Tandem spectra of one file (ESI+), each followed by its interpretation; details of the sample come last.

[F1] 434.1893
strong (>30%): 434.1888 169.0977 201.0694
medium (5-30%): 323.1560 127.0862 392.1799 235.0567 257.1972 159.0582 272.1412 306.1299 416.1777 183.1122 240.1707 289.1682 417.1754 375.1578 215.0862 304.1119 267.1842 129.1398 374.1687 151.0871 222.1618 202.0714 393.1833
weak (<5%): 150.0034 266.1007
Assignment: Losses from the precursor: H2O to 416.1777, C2H2O to 392.1799. By mass alone: 151.0871 C8H11N2O+. Tentative formulas, best first: C22H26F2N3O4+ (88% of fragment height). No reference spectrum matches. tR 1.2 min.

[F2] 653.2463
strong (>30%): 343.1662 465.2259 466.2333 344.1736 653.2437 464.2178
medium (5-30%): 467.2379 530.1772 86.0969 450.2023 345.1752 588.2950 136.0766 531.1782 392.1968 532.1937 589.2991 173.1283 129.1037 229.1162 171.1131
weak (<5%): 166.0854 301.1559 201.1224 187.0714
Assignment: Tentative composition C33H41N4O6S2+. Confidence 0.68. tR 4.0 min.
Peak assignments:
  m/z 86.0969 C5H12N+
  m/z 136.0766 C8H10NO+
  m/z 166.0854 C9H12NO2+
  m/z 171.1131 C8H15N2O2+
  m/z 173.1283 C8H17N2O2+
  m/z 187.0714 C7H11N2O4+
  m/z 201.1224 C9H17N2O3+
  m/z 301.1559 C17H21N2O3+
  m/z 392.1968 C23H26N3O3+
  m/z 531.1782 C30H31N2O3S2+ (C3H10N2O3 lost)
  m/z 532.1937 C26H34N3O5S2+ (C7H7NO lost)
  m/z 588.2950 C33H40N4O6+•
  m/z 589.2991 C33H41N4O6+ (S2 lost)
  m/z 653.2437 C33H41N4O6S2+ (precursor)

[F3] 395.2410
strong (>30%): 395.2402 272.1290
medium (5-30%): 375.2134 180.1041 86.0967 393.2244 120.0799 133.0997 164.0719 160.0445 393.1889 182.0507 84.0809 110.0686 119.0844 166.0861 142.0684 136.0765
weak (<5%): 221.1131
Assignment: By mass alone: 136.0765 C8H10NO+, 86.0967 C5H12N+, 84.0809 C5H10N+. No confident formula. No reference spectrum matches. tR 4.3 min.

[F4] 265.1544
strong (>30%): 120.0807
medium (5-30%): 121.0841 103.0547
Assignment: Likely Phenylalanylvaline, CC(C)C(NC(=O)C(N)Cc1ccccc1)C(=O)O or a close isomer (C14H20N2O3, [M+H]+). Likely class: Carboxylic acids and derivatives. Confidence 0.76. tR 3.3 min.
Peak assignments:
  m/z 103.0547 C8H7+ (C6H14N2O3 lost)
  m/z 120.0807 C8H10N+ (C6H11NO3 lost)
Structure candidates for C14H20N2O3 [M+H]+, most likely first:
  Phenylalanylvaline, CC(C)C(NC(=O)C(N)Cc1ccccc1)C(=O)O 76%
  other 24%

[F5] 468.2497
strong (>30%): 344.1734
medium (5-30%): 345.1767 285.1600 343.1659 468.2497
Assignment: Tentative composition C26H34N3O5+. May be an in-source fragment. Confidence 0.90. tR 4.3 min.
Peak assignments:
  m/z 285.1600 C17H21N2O2+ (C9H13NO3 lost)
  m/z 343.1659 C19H23N2O4+ (C7H11NO lost)
  m/z 344.1734 C19H24N2O4+•
  m/z 468.2497 C26H34N3O5+ (precursor)

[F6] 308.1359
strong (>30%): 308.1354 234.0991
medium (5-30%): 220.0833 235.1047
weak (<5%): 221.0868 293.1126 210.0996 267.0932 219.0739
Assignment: No confident formula. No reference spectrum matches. tR 1.0 min.

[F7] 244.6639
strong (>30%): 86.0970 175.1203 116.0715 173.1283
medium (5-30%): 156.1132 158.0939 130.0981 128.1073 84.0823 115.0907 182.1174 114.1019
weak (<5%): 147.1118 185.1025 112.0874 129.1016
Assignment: No confident formula. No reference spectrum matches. tR 3.1 min.

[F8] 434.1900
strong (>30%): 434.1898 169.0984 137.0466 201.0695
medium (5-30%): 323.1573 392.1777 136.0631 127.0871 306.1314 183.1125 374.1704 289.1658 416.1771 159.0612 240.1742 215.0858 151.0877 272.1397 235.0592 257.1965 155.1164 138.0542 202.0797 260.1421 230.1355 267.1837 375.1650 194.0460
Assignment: Losses from the precursor: C2H2O to 392.1777. By mass alone: 127.0871 C6H11N2O+. Tentative formulas, best first: C19H29N3NaO7+ (93% of fragment height). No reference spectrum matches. tR 1.1 min.

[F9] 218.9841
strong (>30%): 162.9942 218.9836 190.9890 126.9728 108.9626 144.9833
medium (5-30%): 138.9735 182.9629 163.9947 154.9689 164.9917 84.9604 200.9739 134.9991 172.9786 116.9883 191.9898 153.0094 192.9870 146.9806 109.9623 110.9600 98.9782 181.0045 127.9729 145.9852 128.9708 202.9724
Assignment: Likely inorganic or metal-containing ion. Confidence 0.80. tR 0.5 min.

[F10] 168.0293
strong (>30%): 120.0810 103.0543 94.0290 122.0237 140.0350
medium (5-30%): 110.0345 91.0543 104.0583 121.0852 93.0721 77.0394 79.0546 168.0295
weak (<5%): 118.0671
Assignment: Likely formula C7H5NO4 ([M+H]+, ion C7H6NO4+). Some main peaks are unassigned, so the spectrum may be mixed. tR 1.5 min.

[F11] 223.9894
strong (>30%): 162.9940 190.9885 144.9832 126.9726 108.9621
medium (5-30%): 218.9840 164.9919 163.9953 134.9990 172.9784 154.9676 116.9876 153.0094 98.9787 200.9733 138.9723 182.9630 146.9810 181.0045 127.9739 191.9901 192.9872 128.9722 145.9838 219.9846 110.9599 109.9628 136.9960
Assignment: Likely inorganic or metal-containing ion. Confidence 0.80. tR 0.5 min.

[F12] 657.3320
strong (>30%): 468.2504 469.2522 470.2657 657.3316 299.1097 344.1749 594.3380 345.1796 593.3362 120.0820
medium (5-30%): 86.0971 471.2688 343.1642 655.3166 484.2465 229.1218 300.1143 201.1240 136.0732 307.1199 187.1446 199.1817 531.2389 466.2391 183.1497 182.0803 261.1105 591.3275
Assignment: By mass alone: 86.0971 C5H12N+. No confident formula. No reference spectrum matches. tR 4.3 min.

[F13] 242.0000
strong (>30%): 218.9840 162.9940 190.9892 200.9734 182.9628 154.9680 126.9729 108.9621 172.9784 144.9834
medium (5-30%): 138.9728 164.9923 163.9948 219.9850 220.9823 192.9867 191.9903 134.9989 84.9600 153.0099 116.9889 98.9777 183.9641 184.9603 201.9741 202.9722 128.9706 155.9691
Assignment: Likely inorganic or metal-containing ion. Confidence 0.80. tR 0.5 min.

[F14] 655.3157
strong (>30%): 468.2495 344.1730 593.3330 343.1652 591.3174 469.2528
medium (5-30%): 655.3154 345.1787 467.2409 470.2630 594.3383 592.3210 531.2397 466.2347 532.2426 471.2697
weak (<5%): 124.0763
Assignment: Tentative composition C34H47N4O7S+. Confidence 0.57. tR 4.2 min.
Peak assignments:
  m/z 124.0763 C7H10NO+
  m/z 344.1730 C13H30NO7S+
  m/z 468.2495 C26H34N3O5+ (C8H13NO2S lost)
  m/z 591.3174 C33H43N4O6+ (CH4OS lost)
  m/z 593.3330 C33H45N4O6+ (CH2OS lost)
  m/z 655.3154 C34H47N4O7S+ (precursor)

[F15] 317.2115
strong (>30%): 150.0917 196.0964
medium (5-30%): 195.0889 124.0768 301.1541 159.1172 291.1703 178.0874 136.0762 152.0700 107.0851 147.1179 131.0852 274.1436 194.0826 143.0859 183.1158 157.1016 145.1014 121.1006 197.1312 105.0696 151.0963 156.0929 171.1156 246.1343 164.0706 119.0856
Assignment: Tentative composition C20H29O3+. Some main peaks are unassigned, so the spectrum may be mixed. tR 4.1 min.

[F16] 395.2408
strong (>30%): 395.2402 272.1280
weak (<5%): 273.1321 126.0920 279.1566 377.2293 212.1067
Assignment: By mass alone: 126.0920 C7H12NO+. No confident formula. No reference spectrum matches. tR 4.2 min.

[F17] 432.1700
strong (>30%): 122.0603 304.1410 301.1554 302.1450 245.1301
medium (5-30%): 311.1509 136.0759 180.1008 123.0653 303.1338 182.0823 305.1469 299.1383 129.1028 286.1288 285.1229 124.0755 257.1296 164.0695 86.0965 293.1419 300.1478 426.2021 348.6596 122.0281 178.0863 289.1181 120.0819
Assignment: By mass alone: 136.0759 C8H10NO+, 129.1028 C6H13N2O+, 122.0603 C7H8NO+, 86.0965 C5H12N+. Tentative formulas, best first: C20H26N5O4S+ (100% of fragment height). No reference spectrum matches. tR 3.4 min.

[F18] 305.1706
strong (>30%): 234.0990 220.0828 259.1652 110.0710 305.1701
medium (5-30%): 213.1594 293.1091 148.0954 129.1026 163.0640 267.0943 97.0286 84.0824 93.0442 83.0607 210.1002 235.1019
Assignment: Losses from the precursor: CH2O2 to 259.1652. By mass alone: 129.1026 C6H13N2O+, 110.0710 C5H8N3+, 97.0286 C5H5O2+, 93.0442 C5H5N2+, 83.0607 C4H7N2+. No confident formula. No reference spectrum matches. tR 1.1 min.

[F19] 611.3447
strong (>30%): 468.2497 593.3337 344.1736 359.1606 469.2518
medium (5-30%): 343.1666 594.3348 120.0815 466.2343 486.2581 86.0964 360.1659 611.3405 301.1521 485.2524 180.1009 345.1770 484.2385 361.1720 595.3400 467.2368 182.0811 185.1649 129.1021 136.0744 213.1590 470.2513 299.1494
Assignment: Likely formula C33H46N4O7 ([M+H]+, ion C33H47N4O7+). Confidence 0.85. tR 4.4 min.
Peak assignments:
  m/z 86.0964 C5H12N+
  m/z 120.0815 C8H10N+
  m/z 129.1021 C6H13N2O+
  m/z 180.1009 C8H12N4O+•
  m/z 182.0811 C9H12NO3+
  m/z 185.1649 C10H21N2O+
  m/z 213.1590 C11H21N2O2+
  m/z 343.1666 C19H23N2O4+
  m/z 344.1736 C19H24N2O4+•
  m/z 359.1606 C19H23N2O5+
  m/z 361.1720 C14H25N4O7+
  m/z 466.2343 C26H32N3O5+ (C7H15NO2 lost)
  m/z 468.2497 C26H34N3O5+ (C7H13NO2 lost)
  m/z 484.2385 C30H32N2O4+•
  m/z 485.2524 C28H37O7+ (C5H10N4 lost)
  m/z 486.2581 C26H36N3O6+ (C7H11NO lost)
  m/z 593.3337 C33H45N4O6+ (H2O lost)
  m/z 611.3405 C33H47N4O7+ (precursor)
Structure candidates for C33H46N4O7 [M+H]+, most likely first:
  CCC1C(C=C2NC(Cc3[nH]c(CC4NC(=O)C(C(C)O)=C4C)c(C)c3CCC(=O)O)=C(CCC(=O)O)C2C)NC(=O)C1C 15%
  CC=C1C(O)NC(Cc2[nH]c(C=c3[nH]c(=C(O)C4NC(=O)C(C)C4CC)c(C)c3CCC(=O)O)c(CCC(=O)O)c2C)C1C 10%
  CCC1=C(C)C(Cc2[nH]c(Cc3[nH]c(CC4NC(O)C(C)C4CC)c(C)c3CCC(=O)O)c(CCC(=O)O)c2CO)=NC1=O 3%
  other 72%

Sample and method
Source: Kyphosus
Mass spectrometer: maXis
Run details: extract: 50% MeOH/H2O; method: polar C18, ESI positive, DDA, maXis HD; material: gut digesta; gut section: hindgut
Project: Fishgut Samples from Kona June 2019
